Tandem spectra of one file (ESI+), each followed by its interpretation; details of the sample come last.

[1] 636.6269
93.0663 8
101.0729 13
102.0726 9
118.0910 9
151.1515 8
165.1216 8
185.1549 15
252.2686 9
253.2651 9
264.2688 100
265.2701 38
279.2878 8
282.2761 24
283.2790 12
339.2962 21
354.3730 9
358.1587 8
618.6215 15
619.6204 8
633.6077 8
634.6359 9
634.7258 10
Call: C41H82NO3+; most likely C41H81NO3 as [M+H]+. No structure assigned. It comes off at 696 s.

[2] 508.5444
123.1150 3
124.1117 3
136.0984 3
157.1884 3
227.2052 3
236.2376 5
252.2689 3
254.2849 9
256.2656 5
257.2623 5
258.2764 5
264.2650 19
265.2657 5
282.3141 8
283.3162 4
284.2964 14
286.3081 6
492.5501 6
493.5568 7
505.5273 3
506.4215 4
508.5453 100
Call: Tentative composition C34H70NO+. This scan alone may not settle the call. It comes off at 709 s.

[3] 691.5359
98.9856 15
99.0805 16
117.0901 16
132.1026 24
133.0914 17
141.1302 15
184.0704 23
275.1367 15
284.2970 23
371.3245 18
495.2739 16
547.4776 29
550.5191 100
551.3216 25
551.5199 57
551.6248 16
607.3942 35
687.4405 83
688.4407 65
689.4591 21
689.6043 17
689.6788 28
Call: Neutral losses: C2H8NO4P to 550.5191. Small ions: 132.1026 C6H14NO2+, 99.0805 C6H11O+. It comes off at 698 s.

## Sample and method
Sample origin: Homo sapiens sputum microbiota with fermented food microbes
MS platform: maXis
Sample: treatment: co-culture with fermented food FF10; material: cystic fibrosis sputum
Project: CF Sputum vs. Food
